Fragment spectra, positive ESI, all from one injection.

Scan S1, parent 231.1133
large (50-100%): [72.0812 [C4H10N+ (C9H5NO2 lost)]]
medium (10-50%): [86.0966 132.1021 144.0809 [C10H10N+ (C3H5NO2 lost)] 146.0965 [C10H12N+ (C3H3NO2 lost)] 158.0966 [C11H12N+ (C2H3NO2 lost)] 214.0867 [C13H12NO2+ (NH3 lost)] 231.1127 [precursor]]
small (0-10%): [60.0449 [C2H6NO+ (C11H9NO lost)] 73.0845 84.0810 [C5H10N+ (C8H5NO2 lost)] 129.1023 130.0503 130.0652 [C9H8N+ (C4H7NO2 lost)] 145.0844 148.0607 159.1013 168.0808 [C12H10N+ (CH5NO2 lost)] 185.1074 [C12H13N2+ (CH2O2 lost)] 188.0707 [C11H10NO2+ (C2H5N lost)] 202.0857 [C12H12NO2+ (CH3N lost)]]
Result: [M+H]+ of C13H14N2O2; best candidate, uncertain: Tetrahydroharman-3-carboxylic acid, CC1NC(C(=O)O)Cc2c1[nH]c1ccccc21. tR 103 s.
Possible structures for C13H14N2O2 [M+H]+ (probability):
Tetrahydroharman-3-carboxylic acid, CC1NC(C(=O)O)Cc2c1[nH]c1ccccc21, p=0.65
something else, p=0.35

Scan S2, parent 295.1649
large (50-100%): [136.0758 [C8H10NO+ (C7H13NO3 lost)]]
medium (10-50%): [86.0966 [C5H12N+] 295.1649 [precursor]]
small (0-10%): [119.0493 [C8H7O+ (C7H16N2O3 lost)] 137.0794 195.1129 [C10H15N2O2+ (C5H8O2 lost)]]
Result: Likely Ile-Tyr, CCC(C)C(N)C(=O)NC(Cc1ccc(O)cc1)C(=O)O or a close isomer (C15H22N2O4, [M+H]+). tR 104 s.
Possible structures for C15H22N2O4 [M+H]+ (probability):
H-Leu-Tyr-OH, CC(C)CC(N)C(=O)NC(Cc1ccc(O)cc1)C(=O)O, p=0.30
Ile-Tyr, CCC(C)C(N)C(=O)NC(Cc1ccc(O)cc1)C(=O)O, p=0.06
H-Tyr-Leu-OH, CC(C)CC(NC(=O)C(N)Cc1ccc(O)cc1)C(=O)O, p=0.06
something else, p=0.58

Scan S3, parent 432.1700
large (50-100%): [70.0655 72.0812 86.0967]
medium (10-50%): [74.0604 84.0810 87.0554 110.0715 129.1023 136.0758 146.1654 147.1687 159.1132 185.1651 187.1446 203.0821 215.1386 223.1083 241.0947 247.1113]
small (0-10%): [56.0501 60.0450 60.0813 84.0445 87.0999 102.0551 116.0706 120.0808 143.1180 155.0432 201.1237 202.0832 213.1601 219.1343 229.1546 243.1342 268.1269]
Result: By mass alone: 146.1654 C7H20N3+, 120.0808 C8H10N+, 116.0706 C5H10NO2+, 102.0551 C4H8NO2+, 87.0554 C3H7N2O+, 86.0967 C5H12N+, 84.0810 C5H10N+, 84.0445 C4H6NO+, 74.0604 C3H8NO+, 72.0812 C4H10N+, 70.0655 C4H8N+, 60.0813 C3H10N+, 60.0450 C2H6NO+, 56.0501 C3H6N+. Formula candidates: C20H26N5O4S+ (score 0.29, explains 96%). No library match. tR 104 s.

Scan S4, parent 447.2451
large (50-100%): [72.0812 [C4H10N+] 86.0967 [C5H12N+]]
medium (10-50%): [70.0655 [C4H8N+] 74.0604 [C3H8NO+] 84.0811 [C5H10N+] 102.0551 [C4H8NO2+] 129.1023 [C6H13N2O+] 132.1021 [C6H14NO2+] 134.0813 [C5H12NO3+] 136.0761 [C8H10NO+] 147.1131 [C6H15N2O2+] 173.0923 [C7H13N2O3+] 201.0869 [C8H13N2O4+] 201.1235 [C9H17N2O3+] 215.1035 [C9H15N2O4+] 215.1390 [C10H19N2O3+] 219.1343 [C9H19N2O4+] 233.1501 [C10H21N2O4+]]
small (0-10%): [56.0501 [C3H6N+] 60.0450 [C2H6NO+] 84.0446 [C4H6NO+] 87.0556 [C3H7N2O+] 87.0999 104.0528 110.0714 [C5H8N3+] 130.0865 [C6H12NO2+] 169.0975 [C8H13N2O2+] 173.1292 [C8H17N2O2+] 187.1088 [C8H15N2O3+] 187.1441 [C9H19N2O2+] 216.0983 [C8H14N3O4+] 229.1196 [C10H17N2O4+] 243.1338 [C11H19N2O4+] 247.1104 247.1660 [C11H23N2O4+] 330.1661 [C14H24N3O6+ (C5H11NO2 lost)]]
Result: Ion C19H35N4O8+, likely [M+H]+ of C19H34N4O8; structure open. tR 105 s.

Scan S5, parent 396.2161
large (50-100%): [70.0656 [C4H8N+] 72.0812 [C4H10N+] 86.0967 [C5H12N+] 129.1024 [C6H13N2O+] 187.1443 [C9H19N2O2+]]
medium (10-50%): [56.0501 [C3H6N+] 74.0604 [C3H8NO+] 84.0447 [C4H6NO+] 84.0810 [C5H10N+] 87.0553 [C3H7N2O+] 101.0710 [C4H9N2O+] 110.0715 [C5H8N3+] 116.0710 [C5H10NO2+] 120.0812 [C8H10N+] 136.0759 [C8H10NO+] 142.1226 [C8H16NO+] 143.1181 [C7H15N2O+] 182.0805 [C9H12NO3+] 215.1396 [C10H19N2O3+ (C9H11NO3 lost)]]
small (0-10%): [60.0449 [C2H6NO+] 87.0998 88.0395 [C3H6NO2+] 102.0551 [C4H8NO2+] 130.0866 [C6H12NO2+] 141.0663 [C6H9N2O2+] 147.1128 [C6H15N2O2+] 156.0773 [C6H10N3O2+] 157.1347 159.0767 [C6H11N2O3+] 166.0858 [C9H12NO2+] 171.1128 [C8H15N2O2+] 173.1288 [C8H17N2O2+] 187.1089 [C8H15N2O3+] 188.1472 232.0723 286.1899]
Result: Ion C19H30N3O6+, likely [M+H]+ of C19H29N3O6; structure open. tR 105 s.
Possible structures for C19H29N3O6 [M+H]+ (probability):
Thr-Leu-Tyr, CC(C)CC(NC(=O)C(N)C(C)O)C(=O)NC(Cc1ccc(O)cc1)C(=O)O, p=0.27
Thr-Ile-Tyr, CCC(C)C(NC(=O)C(N)C(C)O)C(=O)NC(Cc1ccc(O)cc1)C(=O)O, p=0.11
something else, p=0.62

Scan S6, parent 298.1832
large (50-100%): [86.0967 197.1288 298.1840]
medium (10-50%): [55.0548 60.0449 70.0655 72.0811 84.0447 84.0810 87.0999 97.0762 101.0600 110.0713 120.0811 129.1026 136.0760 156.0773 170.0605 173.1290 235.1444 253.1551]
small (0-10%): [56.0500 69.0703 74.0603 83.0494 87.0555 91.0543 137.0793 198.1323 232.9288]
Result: By mass alone: 136.0760 C8H10NO+, 120.0811 C8H10N+, 101.0600 C5H9O2+, 97.0762 C5H9N2+, 86.0967 C5H12N+, 84.0810 C5H10N+, 84.0447 C4H6NO+, 74.0603 C3H8NO+, 72.0811 C4H10N+, 70.0655 C4H8N+, 69.0703 C5H9+, 60.0449 C2H6NO+, 55.0548 C4H7+. No confident formula. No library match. tR 105 s.

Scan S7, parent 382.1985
large (50-100%): [173.1287 [C8H17N2O2+]]
medium (10-50%): [86.0966 [C5H12N+] 110.0714 [C5H8N3+] 182.0814 [C9H12NO3+] 201.1236 [C9H17N2O3+ (C9H11NO3 lost)] 223.1557 [C13H21NO2+•] 251.1504 [C11H23O6+ (C7H5N3 lost)]]
small (0-10%): [60.0449 [C2H6NO+] 70.0656 [C4H8N+] 87.0555 [C3H7N2O+] 128.1071 [C7H14NO+] 136.0759 [C8H10NO+] 165.0548 [C9H9O3+] 174.1323 178.1341 [C10H16N3+] 269.1125 [C12H17N2O5+ (C6H11NO lost)]]
Result: Ion C18H28N3O6+, likely [M+H]+ of C18H27N3O6; structure open. Class: Polypeptides. tR 106 s.
Possible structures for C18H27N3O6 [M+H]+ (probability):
Ser-Leu-Tyr, CC(C)CC(NC(=O)C(N)CO)C(=O)NC(Cc1ccc(O)cc1)C(=O)O, p=0.30
Ser-Ile-Tyr, CCC(C)C(NC(=O)C(N)CO)C(=O)NC(Cc1ccc(O)cc1)C(=O)O, p=0.12
something else, p=0.58

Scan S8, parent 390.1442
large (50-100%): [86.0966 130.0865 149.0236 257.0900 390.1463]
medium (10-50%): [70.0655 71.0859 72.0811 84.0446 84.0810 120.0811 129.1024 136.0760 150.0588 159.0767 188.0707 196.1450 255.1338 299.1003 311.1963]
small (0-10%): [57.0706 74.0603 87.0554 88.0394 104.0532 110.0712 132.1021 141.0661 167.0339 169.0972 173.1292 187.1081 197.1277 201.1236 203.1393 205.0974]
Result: By mass alone: 141.0661 C6H9N2O2+, 136.0760 C8H10NO+, 132.1021 C6H14NO2+, 130.0865 C6H12NO2+, 120.0811 C8H10N+, 110.0712 C5H8N3+, 88.0394 C3H6NO2+, 87.0554 C3H7N2O+, 86.0966 C5H12N+, 84.0810 C5H10N+, 84.0446 C4H6NO+, 74.0603 C3H8NO+, 72.0811 C4H10N+, 71.0859 C5H11+, 70.0655 C4H8N+, 57.0706 C4H9+. No confident formula. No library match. tR 106 s.

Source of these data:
Species: Rattus norvegicus
Mass spectrometer: Q Exactive
Preparation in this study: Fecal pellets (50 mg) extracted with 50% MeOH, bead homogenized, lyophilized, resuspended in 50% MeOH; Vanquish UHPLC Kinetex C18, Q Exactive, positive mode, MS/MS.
Sample metadata: material: feces
Title: ONR RatStudy
Keywords: Sleep Deprivation
Repository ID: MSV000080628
